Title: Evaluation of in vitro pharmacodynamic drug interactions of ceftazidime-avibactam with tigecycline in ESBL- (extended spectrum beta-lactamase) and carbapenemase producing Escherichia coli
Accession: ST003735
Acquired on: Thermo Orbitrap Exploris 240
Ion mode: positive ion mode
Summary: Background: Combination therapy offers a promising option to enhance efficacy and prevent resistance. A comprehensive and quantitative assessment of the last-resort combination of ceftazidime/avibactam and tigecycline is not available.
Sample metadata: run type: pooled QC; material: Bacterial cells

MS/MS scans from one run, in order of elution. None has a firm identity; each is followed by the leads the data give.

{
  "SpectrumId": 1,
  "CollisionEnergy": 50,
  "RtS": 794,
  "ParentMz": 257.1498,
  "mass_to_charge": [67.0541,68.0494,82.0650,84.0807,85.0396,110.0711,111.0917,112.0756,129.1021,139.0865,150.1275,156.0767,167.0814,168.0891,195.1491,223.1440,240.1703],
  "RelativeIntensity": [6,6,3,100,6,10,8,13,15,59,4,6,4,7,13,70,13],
  "ion": ["C5H7+","C4H6N+","","C5H10N+","C3H5N2O+","","C6H11N2+","C6H10NO+","C6H13N2O+","C7H11N2O+","","","C8H11N2O2+ (loss of C4H10O2)","","C11H19N2O+ (loss of CH2O3)","",""]
}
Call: Best ion formula, uncertain: C12H21N2O4+. Likely class: Carboxylic acids and derivatives. This scan alone may not settle the call. The spectrum may be mixed.

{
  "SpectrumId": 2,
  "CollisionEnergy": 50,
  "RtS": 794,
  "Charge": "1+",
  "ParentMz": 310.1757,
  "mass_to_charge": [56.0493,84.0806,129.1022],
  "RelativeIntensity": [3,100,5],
  "ion": ["","C5H10N+","C6H13N2O+"]
}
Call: Tentatively H-Lys-Tyr-OH, NCCCCC(N)C(=O)NC(Cc1ccc(O)cc1)C(=O)O or a related isomer (C15H23N3O4, [M+H]+). Likely class: Carboxylic acids and derivatives.
Chance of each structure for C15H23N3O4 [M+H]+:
- H-Lys-Tyr-OH, NCCCCC(N)C(=O)NC(Cc1ccc(O)cc1)C(=O)O: 47%
- tyrosyllysine, NCCCCC(NC(=O)C(N)Cc1ccc(O)cc1)C(=O)O: 7%
- not listed: 46%

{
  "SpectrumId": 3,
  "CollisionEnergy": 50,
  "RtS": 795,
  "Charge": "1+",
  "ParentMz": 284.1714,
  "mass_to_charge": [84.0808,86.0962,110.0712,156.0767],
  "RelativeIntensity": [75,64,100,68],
  "ion": ["C5H10N+","C5H12N+","C5H8N3+","C6H10N3O2+"]
}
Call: Tentatively lysylhistidine, NCCCCC(N)C(=O)NC(Cc1cnc[nH]1)C(=O)O or a related isomer (C12H21N5O3, [M+H]+). Likely class: Carboxylic acids and derivatives.
Chance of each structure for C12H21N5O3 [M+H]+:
- lysylhistidine, NCCCCC(N)C(=O)NC(Cc1cnc[nH]1)C(=O)O: 70%
- not listed: 30%

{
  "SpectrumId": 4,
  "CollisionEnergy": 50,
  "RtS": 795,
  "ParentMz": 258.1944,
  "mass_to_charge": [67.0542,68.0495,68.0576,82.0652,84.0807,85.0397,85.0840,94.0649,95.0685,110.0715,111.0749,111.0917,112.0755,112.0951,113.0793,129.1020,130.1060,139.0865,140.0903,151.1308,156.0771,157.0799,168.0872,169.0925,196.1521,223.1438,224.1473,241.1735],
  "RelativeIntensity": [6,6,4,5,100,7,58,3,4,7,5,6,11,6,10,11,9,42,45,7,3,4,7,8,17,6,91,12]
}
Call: By mass alone: 111.0917 C6H11N2+, 110.0715 C5H8N3+, 85.0397 C3H5N2O+, 84.0807 C5H10N+, 82.0652 C5H8N+, 68.0495 C4H6N+, 67.0542 C5H7+. Possible markers: 84.0807 (lysine or pipecolate immonium). Formula: undetermined. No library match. The spectrum may be mixed.

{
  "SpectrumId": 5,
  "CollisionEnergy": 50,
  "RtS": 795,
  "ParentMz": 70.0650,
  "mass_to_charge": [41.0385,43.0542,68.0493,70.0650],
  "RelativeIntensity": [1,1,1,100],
  "ion": ["C3H5+ (loss of CH3N)","C3H7+ (loss of HCN)","","C4H8N+ (precursor)"]
}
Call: Composition C4H8N+; not identified further. Possibly formed in the source.

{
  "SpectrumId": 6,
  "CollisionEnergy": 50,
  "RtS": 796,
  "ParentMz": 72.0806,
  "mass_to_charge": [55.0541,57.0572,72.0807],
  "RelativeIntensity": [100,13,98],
  "ion": ["C4H7+ (loss of NH3)","","C4H10N+ (precursor)"]
}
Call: Composition C4H10N+; not identified further. Possibly formed in the source.

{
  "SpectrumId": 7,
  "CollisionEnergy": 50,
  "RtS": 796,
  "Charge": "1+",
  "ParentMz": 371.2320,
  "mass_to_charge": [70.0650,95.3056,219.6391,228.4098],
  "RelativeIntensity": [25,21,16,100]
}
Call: Best ion formula, uncertain: C22H31N2O3+. This scan alone may not settle the call. Some main peaks are unassigned, so the spectrum may be mixed.

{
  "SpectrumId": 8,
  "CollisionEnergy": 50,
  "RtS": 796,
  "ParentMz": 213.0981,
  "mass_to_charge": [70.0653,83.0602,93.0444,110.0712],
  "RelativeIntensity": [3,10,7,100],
  "ion": ["","C4H7N2+","C5H5N2+","C5H8N3+"]
}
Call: Likely Histidylglycine, NC(Cc1c[nH]cn1)C(=O)NCC(=O)O or a close isomer (C8H12N4O3, [M+H]+). Likely class: Carboxylic acids and derivatives.
Chance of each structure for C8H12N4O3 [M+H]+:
- Histidylglycine, NC(Cc1c[nH]cn1)C(=O)NCC(=O)O: 71%
- not listed: 29%

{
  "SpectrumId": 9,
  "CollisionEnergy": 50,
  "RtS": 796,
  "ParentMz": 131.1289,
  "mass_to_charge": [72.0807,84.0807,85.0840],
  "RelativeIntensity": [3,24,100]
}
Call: Composition C5H15N4+; not identified further. Some main peaks are unassigned, so the spectrum may be mixed. The spectrum may be mixed.

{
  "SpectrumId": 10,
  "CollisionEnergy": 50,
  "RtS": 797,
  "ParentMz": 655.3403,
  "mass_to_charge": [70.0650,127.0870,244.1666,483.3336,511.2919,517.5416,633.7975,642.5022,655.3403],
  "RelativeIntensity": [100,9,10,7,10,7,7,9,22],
  "ion": ["C4H8N+","C6H11N2O+","","","","","","","C28H47N8O10+ (precursor)"]
}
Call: Best ion formula, uncertain: C28H47N8O10+. Likely class: Polypeptides.

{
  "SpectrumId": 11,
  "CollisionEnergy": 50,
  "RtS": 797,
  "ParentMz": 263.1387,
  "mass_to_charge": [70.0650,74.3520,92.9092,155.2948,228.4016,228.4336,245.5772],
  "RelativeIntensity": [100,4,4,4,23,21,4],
  "ion": ["C4H8N+","","","","","",""]
}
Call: Ion C14H19N2O3+, likely [M+H]+ of C14H18N2O3; structure open. This scan alone may not settle the call.
Chance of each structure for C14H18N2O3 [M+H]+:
- Prolylyphenylalanine, O=C(O)C(Cc1ccccc1)NC(=O)C1CCCN1: 29%
- not listed: 71%

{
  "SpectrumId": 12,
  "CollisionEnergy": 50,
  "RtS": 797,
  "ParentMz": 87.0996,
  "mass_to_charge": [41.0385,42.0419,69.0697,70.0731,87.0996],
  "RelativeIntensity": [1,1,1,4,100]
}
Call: Composition C5H12N+; not identified further. What was isolated is the M+1 isotope of that ion.

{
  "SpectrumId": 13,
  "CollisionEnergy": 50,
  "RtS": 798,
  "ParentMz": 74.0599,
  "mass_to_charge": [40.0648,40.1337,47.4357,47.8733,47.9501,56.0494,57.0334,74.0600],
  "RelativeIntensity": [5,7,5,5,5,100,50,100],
  "ion": ["","","","","","C3H6N+ (loss of H2O)","C3H5O+ (loss of NH3)","C3H8NO+ (precursor)"]
}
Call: Ion C3H8NO+, likely [M+H]+ of C3H7NO; structure open.
Chance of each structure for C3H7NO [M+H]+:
- 2-aminoprop-2-en-1-ol, C=C(N)CO: 8%
- Propanamide, CCC(N)=O: 7%
- N-Methylacetamide, CNC(C)=O: 7%
- Aminoacetone, CC(=O)CN: 5%
- 3-aminoprop-2-en-1-ol, NC=CCO: 3%
- not listed: 70%

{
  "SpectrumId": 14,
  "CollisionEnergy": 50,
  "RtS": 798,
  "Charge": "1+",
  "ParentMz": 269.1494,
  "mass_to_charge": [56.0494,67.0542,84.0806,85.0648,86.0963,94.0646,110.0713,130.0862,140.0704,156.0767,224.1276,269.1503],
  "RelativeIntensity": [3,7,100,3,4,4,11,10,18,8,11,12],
  "ion": ["","C5H7+","C5H10N+","","C5H12N+","","","C6H12NO2+","C7H10NO2+","","C12H18NO3+ (loss of CH3NO)","C13H21N2O4+ (precursor)"]
}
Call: Best ion formula, uncertain: C13H21N2O4+. Likely class: Carboxylic acids and derivatives.

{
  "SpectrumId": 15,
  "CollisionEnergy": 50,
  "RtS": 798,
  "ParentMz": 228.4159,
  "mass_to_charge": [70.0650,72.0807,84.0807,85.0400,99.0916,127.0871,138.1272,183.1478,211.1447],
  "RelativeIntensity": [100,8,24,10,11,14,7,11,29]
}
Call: Formula: undetermined. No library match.
